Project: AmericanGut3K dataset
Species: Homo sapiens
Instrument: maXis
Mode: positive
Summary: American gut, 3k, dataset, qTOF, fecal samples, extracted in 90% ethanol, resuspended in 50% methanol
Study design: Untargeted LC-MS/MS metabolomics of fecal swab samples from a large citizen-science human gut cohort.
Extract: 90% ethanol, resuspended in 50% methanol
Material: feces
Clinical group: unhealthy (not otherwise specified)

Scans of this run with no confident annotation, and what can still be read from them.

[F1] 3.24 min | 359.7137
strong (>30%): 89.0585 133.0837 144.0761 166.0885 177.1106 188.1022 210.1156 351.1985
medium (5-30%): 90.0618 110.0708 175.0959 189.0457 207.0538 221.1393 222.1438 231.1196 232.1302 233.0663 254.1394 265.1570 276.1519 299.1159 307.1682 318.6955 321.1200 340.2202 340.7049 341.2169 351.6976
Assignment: Small ions: 144.0761 C5H10N3O2+, 110.0708 C5H8N3+.

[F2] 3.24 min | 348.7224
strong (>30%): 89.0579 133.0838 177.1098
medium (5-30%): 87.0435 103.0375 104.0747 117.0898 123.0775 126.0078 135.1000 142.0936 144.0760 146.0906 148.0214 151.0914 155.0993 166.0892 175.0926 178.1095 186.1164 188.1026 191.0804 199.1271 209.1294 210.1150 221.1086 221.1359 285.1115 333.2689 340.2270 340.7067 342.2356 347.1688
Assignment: Small ions: 144.0760 C5H10N3O2+, 87.0435 C4H7O2+.

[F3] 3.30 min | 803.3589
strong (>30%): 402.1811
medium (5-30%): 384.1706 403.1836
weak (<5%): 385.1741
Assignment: [2M+H]+ of C21H24FN3O4; a weak lead is moxifloxacin, COc1c(N2CC3CCCNC3C2)c(F)cc2c(=O)c(C(=O)O)cn(C3CC3)c12 or something close to it. Another ion of the same compound would help confirm this.

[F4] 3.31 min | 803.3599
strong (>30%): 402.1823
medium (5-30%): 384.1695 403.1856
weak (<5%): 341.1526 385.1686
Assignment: Tentative composition C42H49F2N6O8+. Another ion of the same compound would help confirm this.

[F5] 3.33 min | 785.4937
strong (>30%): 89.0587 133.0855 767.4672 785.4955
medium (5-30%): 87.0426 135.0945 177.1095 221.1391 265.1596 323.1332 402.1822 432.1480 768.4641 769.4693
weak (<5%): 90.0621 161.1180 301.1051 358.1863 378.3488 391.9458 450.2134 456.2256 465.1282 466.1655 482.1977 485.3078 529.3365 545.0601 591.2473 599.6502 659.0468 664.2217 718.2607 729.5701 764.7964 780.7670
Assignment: Tentatively HO-PEG17-OH, OCCOCCOCCOCCOCCOCCOCCOCCOCCOCCOCCOCCOCCOCCOCCOCCOCCO (C34H70O18, [M+NH4]+). What was isolated is the M+1 isotope of that ion.

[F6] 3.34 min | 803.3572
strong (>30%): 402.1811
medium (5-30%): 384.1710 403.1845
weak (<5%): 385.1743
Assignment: [2M+H]+ of C21H24FN3O4; probably moxifloxacin, COc1c(N2CC3CCCNC3C2)c(F)cc2c(=O)c(C(=O)O)cn(C3CC3)c12 or a near isomer. Another ion of the same compound would help confirm this.

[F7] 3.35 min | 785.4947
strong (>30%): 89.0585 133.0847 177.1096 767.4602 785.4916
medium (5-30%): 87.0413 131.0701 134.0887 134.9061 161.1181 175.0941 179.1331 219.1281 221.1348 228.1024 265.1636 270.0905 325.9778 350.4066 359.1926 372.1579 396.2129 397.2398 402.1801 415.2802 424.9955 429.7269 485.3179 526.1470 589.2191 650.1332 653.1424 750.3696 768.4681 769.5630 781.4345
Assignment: Tentatively HO-PEG17-OH, OCCOCCOCCOCCOCCOCCOCCOCCOCCOCCOCCOCCOCCOCCOCCOCCOCCO (C34H70O18, [M+NH4]+). What was isolated is the M+1 isotope of that ion.

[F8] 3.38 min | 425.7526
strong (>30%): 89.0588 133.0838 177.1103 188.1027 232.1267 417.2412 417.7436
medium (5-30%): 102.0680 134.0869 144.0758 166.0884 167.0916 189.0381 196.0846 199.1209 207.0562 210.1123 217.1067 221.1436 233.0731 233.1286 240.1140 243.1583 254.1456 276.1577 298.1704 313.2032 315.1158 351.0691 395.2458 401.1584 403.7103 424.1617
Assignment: Small ions: 144.0758 C5H10N3O2+, 89.0588 C4H9O2+. Possible markers: 89.0588 (polyethylene glycol unit).

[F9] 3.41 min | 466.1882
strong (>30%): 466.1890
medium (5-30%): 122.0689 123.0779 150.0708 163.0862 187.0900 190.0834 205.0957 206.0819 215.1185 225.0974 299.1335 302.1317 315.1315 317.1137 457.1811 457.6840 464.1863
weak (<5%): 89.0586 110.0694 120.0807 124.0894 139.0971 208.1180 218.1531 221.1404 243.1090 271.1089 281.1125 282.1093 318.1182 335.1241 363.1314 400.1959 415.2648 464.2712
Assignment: Small ions: 139.0971 C6H11N4+, 120.0807 C8H10N+, 89.0586 C4H9O2+. Possible markers: 120.0807 (phenylalanine immonium), 89.0586 (polyethylene glycol unit).

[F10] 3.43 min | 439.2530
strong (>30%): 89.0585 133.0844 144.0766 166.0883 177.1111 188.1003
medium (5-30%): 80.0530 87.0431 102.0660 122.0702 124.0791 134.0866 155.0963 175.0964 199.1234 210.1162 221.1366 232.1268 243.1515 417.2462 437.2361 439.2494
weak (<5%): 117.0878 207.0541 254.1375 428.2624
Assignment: Tentative composition C20H39O10+. A better scan would help confirm this.

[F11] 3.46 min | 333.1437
strong (>30%): 255.1125 [C15H15N2O2+ loss of C2H6O3] 301.1167 [C16H17N2O4+ loss of CH4O] 331.2092 333.1443 [precursor]
medium (5-30%): 136.0730 174.0874 191.0827 216.0984 227.1165 [C14H15N2O+ loss of C3H6O4] 256.1112 283.1013 302.1222 315.1376 316.1362
weak (<5%): 172.0736 182.0784 182.0946 188.0697 [C11H10NO2+ loss of C6H11NO3] 199.0845 213.1012 [C13H13N2O+ loss of C4H8O4] 215.1189 238.0853 [C15H12NO2+ loss of C2H9NO3] 239.0824 [C14H11N2O2+ loss of C3H10O3] 240.0849 [C11H14NO5+ loss of C6H7N] 297.1229 [C17H17N2O3+ loss of 2 H2O]
Assignment: C17H21N2O5+; most likely C17H20N2O5 as [M+H]+. No structure assigned.

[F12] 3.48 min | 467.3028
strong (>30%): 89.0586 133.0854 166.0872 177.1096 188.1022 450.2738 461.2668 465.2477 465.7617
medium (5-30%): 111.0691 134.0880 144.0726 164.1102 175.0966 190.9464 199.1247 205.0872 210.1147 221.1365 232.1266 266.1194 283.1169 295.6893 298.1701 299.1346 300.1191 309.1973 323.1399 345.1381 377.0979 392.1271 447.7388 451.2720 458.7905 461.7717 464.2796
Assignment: Tentative composition C26H43O7+. A better scan would help confirm this. Much of the strong signal is not assigned to this ion.

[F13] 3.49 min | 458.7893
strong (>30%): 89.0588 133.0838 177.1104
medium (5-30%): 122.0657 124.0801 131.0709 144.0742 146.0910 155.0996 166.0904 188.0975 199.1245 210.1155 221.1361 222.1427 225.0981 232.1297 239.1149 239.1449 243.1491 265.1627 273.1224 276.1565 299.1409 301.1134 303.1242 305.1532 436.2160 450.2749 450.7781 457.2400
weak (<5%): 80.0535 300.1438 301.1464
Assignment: Small ions: 131.0709 C6H11O3+, 89.0588 C4H9O2+. Possible markers: 89.0588 (polyethylene glycol unit).

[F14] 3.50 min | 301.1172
strong (>30%): 255.1125 [C15H15N2O2+ loss of CH2O2]
medium (5-30%): 113.0776 122.0653 123.0756 133.0751 [C8H9N2+ loss of C8H8O4] 144.1389 153.0681 157.0697 159.0697 161.0843 181.0842 197.0709 [C12H9N2O+ loss of C4H8O3] 197.1015 204.1159 211.0891 212.0986 212.9503 226.0462 226.0824 227.0814 [C13H11N2O2+ loss of C3H6O2] 227.1158 242.1706 253.1316 255.1620 256.1166 263.2423 268.0941 271.1424 279.0818 283.0245 283.1065 [C16H15N2O3+ loss of H2O] 283.1739 298.3087 299.1099 299.1393 301.1140
Assignment: Tentative composition C16H17N2O4+.

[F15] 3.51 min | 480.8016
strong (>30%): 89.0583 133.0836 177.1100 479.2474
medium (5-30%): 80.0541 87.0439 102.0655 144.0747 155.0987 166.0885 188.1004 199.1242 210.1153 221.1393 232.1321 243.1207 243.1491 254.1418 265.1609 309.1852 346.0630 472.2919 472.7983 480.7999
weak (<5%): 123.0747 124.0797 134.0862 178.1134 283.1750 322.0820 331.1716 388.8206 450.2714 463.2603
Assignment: Small ions: 102.0655 C3H8N3O+, 87.0439 C4H7O2+.

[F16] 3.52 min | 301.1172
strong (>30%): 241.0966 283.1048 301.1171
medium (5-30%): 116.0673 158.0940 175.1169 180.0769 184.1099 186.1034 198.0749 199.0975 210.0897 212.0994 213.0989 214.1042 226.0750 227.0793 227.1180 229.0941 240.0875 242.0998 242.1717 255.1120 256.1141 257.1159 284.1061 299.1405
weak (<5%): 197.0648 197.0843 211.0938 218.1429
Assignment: Tentative composition C16H17N2O4+. A better scan would help confirm this.
